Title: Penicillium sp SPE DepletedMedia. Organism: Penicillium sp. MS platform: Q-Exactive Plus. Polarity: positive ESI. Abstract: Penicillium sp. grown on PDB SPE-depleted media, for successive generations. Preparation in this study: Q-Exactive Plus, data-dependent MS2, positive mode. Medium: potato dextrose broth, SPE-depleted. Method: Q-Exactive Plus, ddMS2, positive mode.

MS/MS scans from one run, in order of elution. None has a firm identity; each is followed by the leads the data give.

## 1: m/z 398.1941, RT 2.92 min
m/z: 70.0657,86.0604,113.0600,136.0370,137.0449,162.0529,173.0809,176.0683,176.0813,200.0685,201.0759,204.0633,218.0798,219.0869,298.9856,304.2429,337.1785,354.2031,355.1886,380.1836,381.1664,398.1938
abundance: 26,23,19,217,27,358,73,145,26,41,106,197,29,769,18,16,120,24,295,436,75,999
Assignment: Formula: undetermined. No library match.

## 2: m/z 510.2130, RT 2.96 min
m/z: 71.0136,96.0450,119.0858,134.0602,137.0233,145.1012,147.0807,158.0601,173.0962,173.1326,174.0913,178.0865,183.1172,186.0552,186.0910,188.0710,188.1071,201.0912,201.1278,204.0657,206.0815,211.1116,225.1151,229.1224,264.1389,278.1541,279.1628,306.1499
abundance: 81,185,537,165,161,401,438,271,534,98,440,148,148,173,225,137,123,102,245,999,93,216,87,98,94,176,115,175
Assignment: Low-mass fragments fit 173.1326 C13H17+, 173.0962 C12H13O+, 158.0601 C10H8NO+, 145.1012 C11H13+, 137.0233 C7H5O3+, 134.0602 C8H8NO+, 119.0858 C9H11+, 96.0450 C5H6NO+. Formula: undetermined. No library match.

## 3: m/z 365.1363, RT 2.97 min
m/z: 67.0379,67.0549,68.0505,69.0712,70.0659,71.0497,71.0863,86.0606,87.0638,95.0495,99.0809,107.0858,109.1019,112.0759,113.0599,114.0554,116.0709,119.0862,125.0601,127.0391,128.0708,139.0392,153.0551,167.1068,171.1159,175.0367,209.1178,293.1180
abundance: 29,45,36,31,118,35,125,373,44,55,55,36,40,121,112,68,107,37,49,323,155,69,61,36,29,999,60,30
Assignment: Low-mass fragments fit 153.0551 C8H9O3+, 139.0392 C7H7O3+, 128.0708 C6H10NO2+, 127.0391 C6H7O3+, 116.0709 C5H10NO2+, 114.0554 C5H8NO2+, 113.0599 C6H9O2+, 112.0759 C6H10NO+, 99.0809 C6H11O+, 95.0495 C6H7O+, 86.0606 C4H8NO+, 70.0659 C4H8N+. Formula: undetermined. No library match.

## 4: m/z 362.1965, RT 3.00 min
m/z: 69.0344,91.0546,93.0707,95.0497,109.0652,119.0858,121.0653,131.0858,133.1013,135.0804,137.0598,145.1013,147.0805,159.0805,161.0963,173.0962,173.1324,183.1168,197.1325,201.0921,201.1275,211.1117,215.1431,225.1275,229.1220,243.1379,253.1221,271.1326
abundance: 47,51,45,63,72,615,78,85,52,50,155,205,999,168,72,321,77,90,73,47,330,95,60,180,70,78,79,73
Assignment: Low-mass fragments fit 173.0962 C12H13O+, 161.0963 C11H13O+, 159.0805 C11H11O+, 147.0805 C10H11O+, 145.1013 C11H13+, 133.1013 C10H13+, 131.0858 C10H11+, 121.0653 C8H9O+, 119.0858 C9H11+, 109.0652 C7H9O+, 95.0497 C6H7O+, 91.0546 C7H7+. Formula: undetermined. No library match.

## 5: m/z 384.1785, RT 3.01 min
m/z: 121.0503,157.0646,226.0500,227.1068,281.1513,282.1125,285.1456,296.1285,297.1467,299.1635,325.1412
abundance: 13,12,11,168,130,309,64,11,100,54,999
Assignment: Formula: undetermined. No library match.

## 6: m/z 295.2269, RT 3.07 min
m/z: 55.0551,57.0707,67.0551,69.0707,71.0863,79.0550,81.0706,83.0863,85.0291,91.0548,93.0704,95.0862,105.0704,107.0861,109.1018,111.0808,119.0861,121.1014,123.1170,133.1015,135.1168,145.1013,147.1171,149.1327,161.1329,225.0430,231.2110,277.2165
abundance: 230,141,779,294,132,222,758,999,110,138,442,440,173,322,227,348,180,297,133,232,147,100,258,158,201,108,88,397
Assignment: Low-mass fragments fit 161.1329 C12H17+, 149.1327 C11H17+, 147.1171 C11H15+, 133.1015 C10H13+, 123.1170 C9H15+, 121.1014 C9H13+, 119.0861 C9H11+, 111.0808 C7H11O+, 109.1018 C8H13+, 107.0861 C8H11+, 105.0704 C8H9+, 95.0862 C7H11+, 93.0704 C7H9+, 91.0548 C7H7+, 85.0291 C4H5O2+, 83.0863 C6H11+, 81.0706 C6H9+, 79.0550 C6H7+. Formula: undetermined. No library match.

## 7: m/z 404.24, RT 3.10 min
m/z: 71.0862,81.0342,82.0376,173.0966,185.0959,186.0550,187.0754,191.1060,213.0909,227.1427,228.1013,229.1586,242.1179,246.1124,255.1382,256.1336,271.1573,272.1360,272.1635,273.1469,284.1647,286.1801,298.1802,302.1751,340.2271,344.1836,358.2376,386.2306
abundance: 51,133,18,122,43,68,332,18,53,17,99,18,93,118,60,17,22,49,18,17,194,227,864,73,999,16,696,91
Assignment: Low-mass fragments fit 81.0342 C5H5O+, 71.0862 C5H11+. Formula: undetermined. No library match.

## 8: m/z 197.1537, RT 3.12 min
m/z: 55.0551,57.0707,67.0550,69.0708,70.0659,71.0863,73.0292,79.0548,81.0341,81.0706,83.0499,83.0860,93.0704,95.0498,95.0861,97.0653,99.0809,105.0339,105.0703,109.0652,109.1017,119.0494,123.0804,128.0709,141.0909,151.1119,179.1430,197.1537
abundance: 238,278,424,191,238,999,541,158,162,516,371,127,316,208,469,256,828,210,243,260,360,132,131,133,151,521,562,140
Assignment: The ion at 99.0809 would be the monomer if this is a proton-bound dimer. Low-mass fragments fit 151.1119 C10H15O+, 123.0804 C8H11O+, 109.1017 C8H13+, 109.0652 C7H9O+, 99.0809 C6H11O+, 97.0653 C6H9O+, 95.0861 C7H11+, 95.0498 C6H7O+, 93.0704 C7H9+, 83.0860 C6H11+, 83.0499 C5H7O+, 81.0706 C6H9+, 81.0341 C5H5O+, 79.0548 C6H7+. Formula: undetermined. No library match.

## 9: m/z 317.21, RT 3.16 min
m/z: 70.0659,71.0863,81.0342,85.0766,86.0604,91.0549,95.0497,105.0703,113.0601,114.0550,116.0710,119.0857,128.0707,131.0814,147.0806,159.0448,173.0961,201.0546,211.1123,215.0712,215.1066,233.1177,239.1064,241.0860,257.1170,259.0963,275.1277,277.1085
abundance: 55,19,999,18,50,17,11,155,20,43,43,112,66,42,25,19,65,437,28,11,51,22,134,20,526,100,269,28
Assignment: Low-mass fragments fit 119.0857 C9H11+, 105.0703 C8H9+, 86.0604 C4H8NO+, 81.0342 C5H5O+. Formula: undetermined. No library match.

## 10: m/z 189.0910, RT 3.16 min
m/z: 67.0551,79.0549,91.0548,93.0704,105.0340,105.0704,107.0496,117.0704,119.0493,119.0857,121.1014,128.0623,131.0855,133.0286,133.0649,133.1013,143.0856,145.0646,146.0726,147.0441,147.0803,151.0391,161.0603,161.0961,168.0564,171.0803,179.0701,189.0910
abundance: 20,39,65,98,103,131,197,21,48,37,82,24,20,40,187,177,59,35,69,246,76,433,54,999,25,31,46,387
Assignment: Low-mass fragments fit 161.0961 C11H13O+, 143.0856 C11H11+, 133.1013 C10H13+, 133.0649 C9H9O+, 107.0496 C7H7O+, 105.0704 C8H9+, 93.0704 C7H9+, 91.0548 C7H7+. Formula: undetermined. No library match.

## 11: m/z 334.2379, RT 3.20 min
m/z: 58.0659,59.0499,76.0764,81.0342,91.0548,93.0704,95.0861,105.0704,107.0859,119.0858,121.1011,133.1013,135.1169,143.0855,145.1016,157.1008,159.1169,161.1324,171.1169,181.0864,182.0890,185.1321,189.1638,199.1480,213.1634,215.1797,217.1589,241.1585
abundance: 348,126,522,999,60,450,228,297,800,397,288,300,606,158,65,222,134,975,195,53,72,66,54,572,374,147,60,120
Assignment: Low-mass fragments fit 171.1169 C13H15+, 159.1169 C12H15+, 145.1016 C11H13+, 143.0855 C11H11+, 135.1169 C10H15+, 133.1013 C10H13+, 121.1011 C9H13+, 119.0858 C9H11+, 107.0859 C8H11+, 105.0704 C8H9+, 95.0861 C7H11+, 93.0704 C7H9+, 91.0548 C7H7+, 81.0342 C5H5O+, 76.0764 C3H10NO+. Formula: undetermined. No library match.

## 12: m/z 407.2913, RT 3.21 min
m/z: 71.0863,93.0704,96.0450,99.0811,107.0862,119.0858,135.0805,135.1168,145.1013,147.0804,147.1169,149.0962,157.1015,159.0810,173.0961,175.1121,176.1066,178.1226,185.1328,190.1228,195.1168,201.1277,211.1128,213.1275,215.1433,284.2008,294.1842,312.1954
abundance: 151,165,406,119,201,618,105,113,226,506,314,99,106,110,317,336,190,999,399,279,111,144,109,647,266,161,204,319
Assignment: Low-mass fragments fit 157.1015 C12H13+, 149.0962 C10H13O+, 147.1169 C11H15+, 147.0804 C10H11O+, 145.1013 C11H13+, 135.1168 C10H15+, 135.0805 C9H11O+, 119.0858 C9H11+, 107.0862 C8H11+, 99.0811 C6H11O+, 96.0450 C5H6NO+, 93.0704 C7H9+. Formula: undetermined. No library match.

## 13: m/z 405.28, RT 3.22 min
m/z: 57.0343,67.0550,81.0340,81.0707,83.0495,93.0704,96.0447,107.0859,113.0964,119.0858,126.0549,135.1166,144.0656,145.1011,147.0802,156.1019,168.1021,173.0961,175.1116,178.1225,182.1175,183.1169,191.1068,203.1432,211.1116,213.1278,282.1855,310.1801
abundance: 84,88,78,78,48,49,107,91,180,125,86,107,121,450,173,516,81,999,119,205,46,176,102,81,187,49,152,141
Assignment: Low-mass fragments fit 144.0656 C6H10NO3+, 126.0549 C6H8NO2+, 119.0858 C9H11+, 113.0964 C7H13O+, 107.0859 C8H11+, 96.0447 C5H6NO+, 81.0707 C6H9+, 81.0340 C5H5O+. Formula: undetermined. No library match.

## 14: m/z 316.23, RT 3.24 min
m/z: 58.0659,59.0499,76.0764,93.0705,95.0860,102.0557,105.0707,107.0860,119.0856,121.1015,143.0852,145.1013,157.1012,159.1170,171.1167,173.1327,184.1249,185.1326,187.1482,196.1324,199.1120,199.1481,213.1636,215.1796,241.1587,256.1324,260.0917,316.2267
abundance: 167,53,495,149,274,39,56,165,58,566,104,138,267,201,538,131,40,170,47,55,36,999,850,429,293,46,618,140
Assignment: Low-mass fragments fit 107.0860 C8H11+, 105.0707 C8H9+, 95.0860 C7H11+, 93.0705 C7H9+, 76.0764 C3H10NO+. Formula: undetermined. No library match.

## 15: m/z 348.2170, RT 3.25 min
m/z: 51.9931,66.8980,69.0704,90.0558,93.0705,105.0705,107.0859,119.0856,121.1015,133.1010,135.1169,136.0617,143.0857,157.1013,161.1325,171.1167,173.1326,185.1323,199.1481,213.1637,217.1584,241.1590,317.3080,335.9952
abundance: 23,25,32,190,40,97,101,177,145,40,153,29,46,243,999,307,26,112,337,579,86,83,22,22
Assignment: Low-mass fragments fit 157.1013 C12H13+, 135.1169 C10H15+, 121.1015 C9H13+, 119.0856 C9H11+, 107.0859 C8H11+, 105.0705 C8H9+. Formula: undetermined. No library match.

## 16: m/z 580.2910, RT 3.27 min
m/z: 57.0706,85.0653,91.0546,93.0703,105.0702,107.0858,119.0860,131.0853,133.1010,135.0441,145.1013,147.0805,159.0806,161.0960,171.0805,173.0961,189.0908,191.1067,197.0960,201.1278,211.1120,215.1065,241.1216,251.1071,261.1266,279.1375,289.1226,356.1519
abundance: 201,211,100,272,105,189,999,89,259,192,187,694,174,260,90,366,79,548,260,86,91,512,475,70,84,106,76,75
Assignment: Low-mass fragments fit 159.0806 C11H11O+, 147.0805 C10H11O+, 145.1013 C11H13+, 119.0860 C9H11+, 107.0858 C8H11+, 105.0702 C8H9+, 93.0703 C7H9+, 91.0546 C7H7+, 85.0653 C5H9O+. Formula: undetermined. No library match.

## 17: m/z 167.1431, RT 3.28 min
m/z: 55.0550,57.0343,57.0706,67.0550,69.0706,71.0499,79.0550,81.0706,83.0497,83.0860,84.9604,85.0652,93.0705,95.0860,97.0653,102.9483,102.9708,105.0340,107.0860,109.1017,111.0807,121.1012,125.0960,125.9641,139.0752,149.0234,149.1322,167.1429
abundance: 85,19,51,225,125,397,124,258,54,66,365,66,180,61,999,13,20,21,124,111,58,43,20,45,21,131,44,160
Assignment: Low-mass fragments fit 111.0807 C7H11O+, 109.1017 C8H13+, 107.0860 C8H11+, 97.0653 C6H9O+, 95.0860 C7H11+, 93.0705 C7H9+, 85.0652 C5H9O+, 83.0860 C6H11+, 83.0497 C5H7O+, 81.0706 C6H9+, 79.0550 C6H7+, 69.0706 C5H9+. Formula: undetermined. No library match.

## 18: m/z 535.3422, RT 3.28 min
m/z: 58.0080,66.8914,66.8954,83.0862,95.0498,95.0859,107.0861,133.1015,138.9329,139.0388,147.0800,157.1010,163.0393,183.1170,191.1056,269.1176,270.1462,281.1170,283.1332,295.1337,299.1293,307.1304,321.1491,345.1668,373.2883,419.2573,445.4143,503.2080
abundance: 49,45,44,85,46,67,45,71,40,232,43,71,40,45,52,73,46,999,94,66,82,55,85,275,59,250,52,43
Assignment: Low-mass fragments fit 133.1015 C10H13+, 95.0859 C7H11+, 83.0862 C6H11+. Formula: undetermined. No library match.

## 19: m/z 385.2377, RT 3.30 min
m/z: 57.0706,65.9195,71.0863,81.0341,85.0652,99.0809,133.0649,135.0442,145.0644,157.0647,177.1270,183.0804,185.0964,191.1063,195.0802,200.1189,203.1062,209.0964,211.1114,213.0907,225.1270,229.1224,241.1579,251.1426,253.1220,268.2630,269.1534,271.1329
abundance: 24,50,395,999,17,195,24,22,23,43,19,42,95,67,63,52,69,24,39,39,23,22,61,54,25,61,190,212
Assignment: Low-mass fragments fit 99.0809 C6H11O+, 81.0341 C5H5O+. Formula: undetermined. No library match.
